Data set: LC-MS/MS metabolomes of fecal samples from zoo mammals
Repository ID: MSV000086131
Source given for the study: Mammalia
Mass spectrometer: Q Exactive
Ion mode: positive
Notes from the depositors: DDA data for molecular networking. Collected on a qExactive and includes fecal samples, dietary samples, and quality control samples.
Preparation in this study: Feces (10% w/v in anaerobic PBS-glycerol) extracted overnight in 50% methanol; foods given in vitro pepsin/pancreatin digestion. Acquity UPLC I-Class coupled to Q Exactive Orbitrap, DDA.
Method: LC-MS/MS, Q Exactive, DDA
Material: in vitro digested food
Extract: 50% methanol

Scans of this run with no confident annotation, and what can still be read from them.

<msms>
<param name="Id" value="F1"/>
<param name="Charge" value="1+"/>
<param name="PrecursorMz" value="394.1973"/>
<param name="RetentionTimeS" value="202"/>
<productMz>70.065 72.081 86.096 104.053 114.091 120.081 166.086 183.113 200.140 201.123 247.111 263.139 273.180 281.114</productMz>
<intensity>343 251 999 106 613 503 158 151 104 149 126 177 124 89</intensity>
<annotation>"C4H8N+" "C4H10N+" "C5H12N+" "" "C6H12NO+" "C8H10N+" "C9H12NO2+" "C9H15N2O2+" "C9H18N3O2+" "C9H17N2O3+" "C18H15O+" "C14H19N2O3+" "C13H25N2O4+" "C13H17N2O5+"</annotation>
</msms>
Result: C19H28N3O6+; most likely C19H27N3O6 as [M+H]+. No structure assigned.
Chance of each structure for C19H27N3O6 [M+H]+: Ile-Asp-Phe, CCC(C)C(N)C(=O)NC(CC(=O)O)C(=O)NC(Cc1ccccc1)C(=O)O: 0.20; Leu-Asp-Phe, CC(C)CC(N)C(=O)NC(CC(=O)O)C(=O)NC(Cc1ccccc1)C(=O)O: 0.11; not listed: 0.69

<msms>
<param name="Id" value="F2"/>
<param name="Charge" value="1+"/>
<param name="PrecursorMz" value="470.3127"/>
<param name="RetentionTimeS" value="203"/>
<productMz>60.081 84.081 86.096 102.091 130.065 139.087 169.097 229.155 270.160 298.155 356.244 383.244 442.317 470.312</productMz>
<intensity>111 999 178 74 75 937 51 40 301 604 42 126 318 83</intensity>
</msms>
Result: Losses from the precursor: CO to 442.317. Fragments with one fitting formula: 169.097 C8H13N2O2+, 139.087 C7H11N2O+, 130.065 C9H8N+, 102.091 C5H12NO+, 86.096 C5H12N+, 84.081 C5H10N+, 60.081 C3H10N+. Commonly read as 86.096 (leucine or isoleucine immonium), 84.081 (lysine or pipecolate immonium), though other structures fit. Tentative formulas, best first: C26H40N5O3+ 0.42.

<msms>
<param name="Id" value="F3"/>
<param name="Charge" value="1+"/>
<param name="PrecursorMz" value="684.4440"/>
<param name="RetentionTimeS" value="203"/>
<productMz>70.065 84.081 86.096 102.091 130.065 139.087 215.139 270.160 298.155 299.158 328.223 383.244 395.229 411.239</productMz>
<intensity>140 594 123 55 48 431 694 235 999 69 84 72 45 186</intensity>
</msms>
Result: Fragments with one fitting formula: 139.087 C7H11N2O+, 102.091 C5H12NO+, 86.096 C5H12N+, 84.081 C5H10N+, 70.065 C4H8N+. Commonly read as 84.081 (lysine or pipecolate immonium), though other structures fit. Tentative formulas, best first: C35H62N3O10+ 0.31.

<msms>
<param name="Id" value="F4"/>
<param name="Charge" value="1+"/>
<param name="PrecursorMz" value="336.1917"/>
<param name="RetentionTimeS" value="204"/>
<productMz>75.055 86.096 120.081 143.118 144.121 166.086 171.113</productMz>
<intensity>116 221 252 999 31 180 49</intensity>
<annotation>"C2H7N2O+" "C5H12N+" "C8H10N+" "C7H15N2O+" "" "C9H12NO2+" "C8H15N2O2+"</annotation>
</msms>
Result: [M+H]+ of C17H25N3O4; a weak lead is Gly-Leu-Phe, CC(C)CC(NC(=O)CN)C(=O)NC(Cc1ccccc1)C(=O)O or something close to it.
Chance of each structure for C17H25N3O4 [M+H]+: Gly-Ile-Phe, CCC(C)C(NC(=O)CN)C(=O)NC(Cc1ccccc1)C(=O)O: 0.22; Gly-Leu-Phe, CC(C)CC(NC(=O)CN)C(=O)NC(Cc1ccccc1)C(=O)O: 0.19; not listed: 0.59

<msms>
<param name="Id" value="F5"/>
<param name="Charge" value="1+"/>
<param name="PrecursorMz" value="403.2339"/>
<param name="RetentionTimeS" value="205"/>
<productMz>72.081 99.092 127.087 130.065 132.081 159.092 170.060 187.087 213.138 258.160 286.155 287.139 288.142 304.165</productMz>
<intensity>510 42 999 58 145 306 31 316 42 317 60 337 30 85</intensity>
<annotation>"C4H10N+" "C5H11N2+" "C6H11N2O+" "C9H8N+" "C9H10N+" "C10H11N2+" "" "C11H11N2O+" "C14H17N2+" "C15H20N3O+" "C16H20N3O2+" "C16H19N2O3+" "" "C16H22N3O3+ (loss of C5H9NO)"</annotation>
</msms>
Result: [M+H]+ of C21H30N4O4; a weak lead is CC(C)C(N)C(=O)NC(Cc1c[nH]c2ccccc12)C(=O)NC(C(=O)O)C(C)C or something close to it.
Chance of each structure for C21H30N4O4 [M+H]+: CC(C)C(N)C(=O)NC(Cc1c[nH]c2ccccc12)C(=O)NC(C(=O)O)C(C)C: 0.50; not listed: 0.50

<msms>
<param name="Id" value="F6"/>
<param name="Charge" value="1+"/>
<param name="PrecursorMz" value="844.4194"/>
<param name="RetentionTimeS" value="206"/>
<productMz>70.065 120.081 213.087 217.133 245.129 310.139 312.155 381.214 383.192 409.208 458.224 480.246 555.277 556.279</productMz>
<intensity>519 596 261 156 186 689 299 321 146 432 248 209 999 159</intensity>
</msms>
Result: Fragments with one fitting formula: 120.081 C8H10N+, 70.065 C4H8N+. Commonly read as 120.081 (phenylalanine immonium), 70.065 (proline immonium), though other structures fit.

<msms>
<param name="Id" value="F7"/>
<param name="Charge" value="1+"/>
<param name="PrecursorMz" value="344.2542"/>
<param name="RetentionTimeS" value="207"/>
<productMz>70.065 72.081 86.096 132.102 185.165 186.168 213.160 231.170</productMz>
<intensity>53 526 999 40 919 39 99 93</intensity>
<annotation>"C4H8N+" "C4H10N+" "C5H12N+" "C6H14NO2+" "C10H21N2O+" "" "C11H21N2O2+" "C11H23N2O3+"</annotation>
</msms>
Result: [M+H]+ of C17H33N3O4; a weak lead is Val-Leu-Ile, CCC(C)C(NC(=O)C(CC(C)C)NC(=O)C(N)C(C)C)C(=O)O or something close to it. Likely class: Polypeptides.
Chance of each structure for C17H33N3O4 [M+H]+: Val-Ile-Ile, CCC(C)C(NC(=O)C(NC(=O)C(N)C(C)C)C(C)CC)C(=O)O: 0.06; Val-Ile-Leu, CCC(C)C(NC(=O)C(N)C(C)C)C(=O)NC(CC(C)C)C(=O)O: 0.04; Val-Leu-Ile, CCC(C)C(NC(=O)C(CC(C)C)NC(=O)C(N)C(C)C)C(=O)O: 0.03; not listed: 0.87

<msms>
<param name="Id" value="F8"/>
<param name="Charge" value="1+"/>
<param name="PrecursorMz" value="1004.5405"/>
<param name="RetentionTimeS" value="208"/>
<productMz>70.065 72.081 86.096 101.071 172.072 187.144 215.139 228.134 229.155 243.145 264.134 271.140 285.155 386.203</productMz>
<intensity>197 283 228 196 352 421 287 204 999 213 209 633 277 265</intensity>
<annotation>"C4H8N+" "C4H10N+" "C5H12N+" "C4H9N2O+" "C6H10N3O3+" "C9H19N2O2+" "C10H19N2O3+" "C10H18N3O3+" "C11H21N2O3+" "C10H19N4O3+" "C13H18N3O3+" "C11H19N4O4+" "C12H21N4O4+" ""</annotation>
</msms>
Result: Best ion formula, uncertain: C46H74N11O14+. Likely class: Polypeptides.

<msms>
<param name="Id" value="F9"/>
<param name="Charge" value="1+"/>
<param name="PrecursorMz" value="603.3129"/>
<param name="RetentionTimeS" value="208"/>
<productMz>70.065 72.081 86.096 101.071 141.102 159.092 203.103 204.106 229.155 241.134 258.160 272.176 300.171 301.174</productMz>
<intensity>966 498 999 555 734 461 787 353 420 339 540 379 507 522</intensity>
<annotation>"C4H8N+" "C4H10N+" "C5H12N+" "C4H9N2O+" "C7H13N2O+" "C10H11N2+" "C8H15N2O4+" "" "C11H21N2O3+" "C15H17N2O+" "C15H20N3O+" "C16H22N3O+" "C17H22N3O2+" "C12H23N5O4+•"</annotation>
</msms>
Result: C29H43N6O8+; most likely C29H42N6O8 as [M+H]+. No structure assigned. Likely class: Polypeptides. A better scan would help confirm this.

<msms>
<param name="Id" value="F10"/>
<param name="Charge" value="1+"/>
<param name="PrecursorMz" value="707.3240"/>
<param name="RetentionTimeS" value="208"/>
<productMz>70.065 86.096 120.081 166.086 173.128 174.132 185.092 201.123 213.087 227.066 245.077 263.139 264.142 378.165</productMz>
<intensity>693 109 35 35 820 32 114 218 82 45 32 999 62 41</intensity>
<annotation>"C4H8N+" "C5H12N+" "" "" "C8H17N2O2+" "" "C8H13N2O3+" "C9H17N2O3+" "C9H13N2O4+" "C9H11N2O5+" "" "C14H19N2O3+" "" "C18H24N3O6+"</annotation>
</msms>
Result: Best ion formula, uncertain: C32H47N6O12+.
Chance of each structure for C32H46N6O12 [M+H]+: CC(C)CC(N)C(=O)NC(CC(=O)O)C(=O)NC(C(=O)NC(CC(=O)O)C(=O)N1CCCC1C(=O)NC(Cc1ccccc1)C(=O)O)C(C)O: 0.32; not listed: 0.68

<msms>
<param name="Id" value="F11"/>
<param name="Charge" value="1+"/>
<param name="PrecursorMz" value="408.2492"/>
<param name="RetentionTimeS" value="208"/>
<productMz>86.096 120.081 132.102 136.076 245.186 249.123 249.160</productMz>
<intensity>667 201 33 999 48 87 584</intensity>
<annotation>"C5H12N+" "C8H10N+" "" "C8H10NO+" "C12H25N2O3+" "C13H17N2O3+" "C14H21N2O2+"</annotation>
</msms>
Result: [M+H]+ of C21H33N3O5; a weak lead is Tyr-Leu-Ile, CCC(C)C(NC(=O)C(CC(C)C)NC(=O)C(N)Cc1ccc(O)cc1)C(=O)O or something close to it.
Chance of each structure for C21H33N3O5 [M+H]+: Tyr-Leu-Leu, CC(C)CC(NC(=O)C(CC(C)C)NC(=O)C(N)Cc1ccc(O)cc1)C(=O)O: 0.04; Tyr-Leu-Ile, CCC(C)C(NC(=O)C(CC(C)C)NC(=O)C(N)Cc1ccc(O)cc1)C(=O)O: 0.04; Neurotensin 11-13, CCC(C)C(NC(=O)C(N)Cc1ccc(O)cc1)C(=O)NC(CC(C)C)C(=O)O: 0.03; Leu-Tyr-Ile, CCC(C)C(NC(=O)C(Cc1ccc(O)cc1)NC(=O)C(N)CC(C)C)C(=O)O: 0.03; not listed: 0.86

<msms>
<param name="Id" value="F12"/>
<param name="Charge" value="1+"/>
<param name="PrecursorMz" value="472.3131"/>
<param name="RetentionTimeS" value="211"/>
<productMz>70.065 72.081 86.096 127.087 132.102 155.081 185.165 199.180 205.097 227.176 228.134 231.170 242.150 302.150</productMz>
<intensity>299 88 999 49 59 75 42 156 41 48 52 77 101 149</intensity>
<annotation>"C4H8N+" "C4H10N+" "C5H12N+" "C6H11N2O+" "C6H14NO2+" "C7H11N2O2+" "C10H21N2O+" "C11H23N2O+" "C11H13N2O2+" "C12H23N2O2+" "C10H18N3O3+" "C11H23N2O3+" "C11H20N3O3+" ""</annotation>
</msms>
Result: [M+H]+ of C22H41N5O6; a weak lead is CC(C)CC(N)C(=O)NCC(=O)NCC(=O)NC(CC(C)C)C(=O)NC(CC(C)C)C(=O)O or something close to it. Likely class: Polypeptides. A better scan would help confirm this.

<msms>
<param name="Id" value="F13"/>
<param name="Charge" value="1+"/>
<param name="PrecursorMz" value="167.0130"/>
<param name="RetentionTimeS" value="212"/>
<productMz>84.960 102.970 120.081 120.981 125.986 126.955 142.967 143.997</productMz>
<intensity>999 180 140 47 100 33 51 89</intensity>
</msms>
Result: Reads as calcium adduct ion (CaC5H7N2O2+).

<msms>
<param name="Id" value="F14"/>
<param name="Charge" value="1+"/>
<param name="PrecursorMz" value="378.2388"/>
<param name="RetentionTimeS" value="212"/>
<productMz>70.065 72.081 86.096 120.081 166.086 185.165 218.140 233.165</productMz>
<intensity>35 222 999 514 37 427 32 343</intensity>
<annotation>"" "C4H10N+" "C5H12N+" "C8H10N+" "" "C10H21N2O+" "" "C14H21N2O+"</annotation>
</msms>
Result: [M+H]+ of C20H31N3O4; a weak lead is Val-Ile-Phe, CCC(C)C(NC(=O)C(N)C(C)C)C(=O)NC(Cc1ccccc1)C(=O)O or something close to it. Likely class: Polypeptides.
Chance of each structure for C20H31N3O4 [M+H]+: Val-Leu-Phe, CC(C)CC(NC(=O)C(N)C(C)C)C(=O)NC(Cc1ccccc1)C(=O)O: 0.19; Val-Ile-Phe, CCC(C)C(NC(=O)C(N)C(C)C)C(=O)NC(Cc1ccccc1)C(=O)O: 0.08; not listed: 0.73

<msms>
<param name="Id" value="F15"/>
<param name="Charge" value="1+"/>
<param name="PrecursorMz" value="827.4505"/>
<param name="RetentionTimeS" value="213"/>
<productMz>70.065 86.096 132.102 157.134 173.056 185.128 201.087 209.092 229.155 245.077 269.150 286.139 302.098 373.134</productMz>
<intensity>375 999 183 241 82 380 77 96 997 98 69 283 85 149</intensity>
<annotation>"C4H8N+" "C5H12N+" "C6H14NO2+" "C8H17N2O+" "C6H9N2O4+" "C9H17N2O2+" "" "C10H13N2O3+" "C11H21N2O3+" "C9H13N2O6+" "" "C12H20N3O5+" "C11H16N3O7+" ""</annotation>
</msms>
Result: Best ion formula, uncertain: C37H63N8O13+.
